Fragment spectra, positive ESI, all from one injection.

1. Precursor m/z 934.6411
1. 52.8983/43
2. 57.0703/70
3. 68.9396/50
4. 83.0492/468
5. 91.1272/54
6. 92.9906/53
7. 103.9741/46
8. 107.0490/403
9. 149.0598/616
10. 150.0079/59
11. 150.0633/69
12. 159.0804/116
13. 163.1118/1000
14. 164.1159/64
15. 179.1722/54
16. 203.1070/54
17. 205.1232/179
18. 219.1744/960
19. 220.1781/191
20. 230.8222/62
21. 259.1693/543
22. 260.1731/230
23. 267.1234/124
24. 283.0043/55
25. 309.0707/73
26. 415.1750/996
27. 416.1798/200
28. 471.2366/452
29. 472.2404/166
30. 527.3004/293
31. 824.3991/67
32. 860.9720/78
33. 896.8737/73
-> Tentatively CC(C)(C)c1cc(CCC(=O)OCC(CO)(COC(=O)CCc2cc(C(C)(C)C)c(O)c(C(C)(C)C)c2)COC(=O)CCc2cc(C(C)(C)C)c(O)c(C(C)(C)C)c2)cc(C(C)(C)C)c1O (C56H84O10, [M+NH4]+). Likely class: Benzene and substituted derivatives. (p = 0.68). Elutes at 452 s.
Assigned peaks: 57.0703 = C4H9+; 83.0492 = C5H7O+; 107.0490 = C7H7O+; 149.0598 = C9H9O2+; 159.0804 = C11H11O+; 163.1118 = C11H15O+; 203.1070 = C13H15O2+; 205.1232 = C13H17O2+; 219.1744 = C15H23O+; 259.1693 = C17H23O2+; 267.1234 = C14H19O5+; 415.1750 = C23H27O7+; 527.3004 = C31H43O7+
Chance of each structure for C56H84O10 [M+NH4]+: CC(C)(C)c1cc(CCC(=O)OCC(CO)(COC(=O)CCc2cc(C(C)(C)C)c(O)c(C(C)(C)C)c2)COC(=O)CCc2cc(C(C)(C)C)c(O)c(C(C)(C)C)c2)cc(C(C)(C)C)c1O (68%); other (32%)

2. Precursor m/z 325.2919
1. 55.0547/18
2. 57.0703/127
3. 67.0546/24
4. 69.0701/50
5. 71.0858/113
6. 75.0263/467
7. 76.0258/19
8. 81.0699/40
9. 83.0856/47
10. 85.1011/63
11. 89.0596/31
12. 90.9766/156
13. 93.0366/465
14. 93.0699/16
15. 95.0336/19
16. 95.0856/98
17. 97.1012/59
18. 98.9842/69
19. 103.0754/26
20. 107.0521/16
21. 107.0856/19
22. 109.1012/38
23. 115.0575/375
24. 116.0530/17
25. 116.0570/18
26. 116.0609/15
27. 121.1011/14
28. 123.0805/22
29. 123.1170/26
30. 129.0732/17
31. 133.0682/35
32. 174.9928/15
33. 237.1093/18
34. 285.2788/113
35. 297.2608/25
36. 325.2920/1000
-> Small ions: 123.1170 C9H15+, 109.1012 C8H13+, 103.0754 C5H11O2+, 97.1012 C7H13+, 95.0856 C7H11+, 89.0596 C4H9O2+, 85.1011 C6H13+, 83.0856 C6H11+, 81.0699 C6H9+, 71.0858 C5H11+, 69.0701 C5H9+, 67.0546 C5H7+, 57.0703 C4H9+. Elutes at 443 s.

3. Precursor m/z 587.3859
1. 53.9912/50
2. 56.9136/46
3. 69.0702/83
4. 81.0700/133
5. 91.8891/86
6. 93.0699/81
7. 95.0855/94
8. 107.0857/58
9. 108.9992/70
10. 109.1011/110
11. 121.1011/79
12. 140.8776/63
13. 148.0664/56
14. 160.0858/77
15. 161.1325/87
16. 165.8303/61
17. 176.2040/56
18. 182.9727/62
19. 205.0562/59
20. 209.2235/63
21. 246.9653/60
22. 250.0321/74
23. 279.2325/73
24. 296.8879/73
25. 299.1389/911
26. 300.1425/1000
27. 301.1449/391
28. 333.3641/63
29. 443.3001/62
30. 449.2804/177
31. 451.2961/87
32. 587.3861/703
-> The ion is C40H52NaO2+. Another ion of the same compound would help confirm this. Elutes at 442 s.

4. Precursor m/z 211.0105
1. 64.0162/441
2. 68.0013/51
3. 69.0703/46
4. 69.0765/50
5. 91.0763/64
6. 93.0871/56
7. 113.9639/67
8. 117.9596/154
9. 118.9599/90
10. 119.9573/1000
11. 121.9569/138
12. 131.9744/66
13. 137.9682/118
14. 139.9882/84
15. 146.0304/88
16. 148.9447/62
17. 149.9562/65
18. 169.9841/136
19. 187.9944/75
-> Reads as inorganic or metal-containing ion. (p = 0.80). Elutes at 501 s.

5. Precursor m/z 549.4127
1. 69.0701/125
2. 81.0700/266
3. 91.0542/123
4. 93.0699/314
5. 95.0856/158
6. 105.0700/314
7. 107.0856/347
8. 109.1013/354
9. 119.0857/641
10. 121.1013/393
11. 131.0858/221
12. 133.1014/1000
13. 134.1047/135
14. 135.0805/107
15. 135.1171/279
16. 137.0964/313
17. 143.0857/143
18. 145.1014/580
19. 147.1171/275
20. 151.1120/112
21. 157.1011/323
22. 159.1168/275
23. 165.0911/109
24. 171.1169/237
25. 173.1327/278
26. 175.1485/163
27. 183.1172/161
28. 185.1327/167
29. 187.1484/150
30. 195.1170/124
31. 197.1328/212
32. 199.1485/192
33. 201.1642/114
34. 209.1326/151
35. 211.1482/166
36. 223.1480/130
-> Small ions: 173.1327 C13H17+, 171.1169 C13H15+, 165.0911 C10H13O2+, 159.1168 C12H15+, 157.1011 C12H13+, 151.1120 C10H15O+, 147.1171 C11H15+, 145.1014 C11H13+, 143.0857 C11H11+, 137.0964 C9H13O+, 135.1171 C10H15+, 135.0805 C9H11O+, 133.1014 C10H13+, 131.0858 C10H11+, 121.1013 C9H13+, 119.0857 C9H11+, 109.1013 C8H13+, 107.0856 C8H11+, 105.0700 C8H9+, 95.0856 C7H11+, 93.0699 C7H9+, 91.0542 C7H7+, 81.0700 C6H9+, 69.0701 C5H9+. Formula candidates: C31H58NaO6+ 0.13. Elutes at 443 s.

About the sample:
Sample origin: Homo sapiens
Instrument: Q Exactive
Study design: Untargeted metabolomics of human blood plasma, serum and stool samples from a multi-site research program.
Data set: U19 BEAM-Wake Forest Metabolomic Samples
Tags: Serum, Plasma, Fecal
Repository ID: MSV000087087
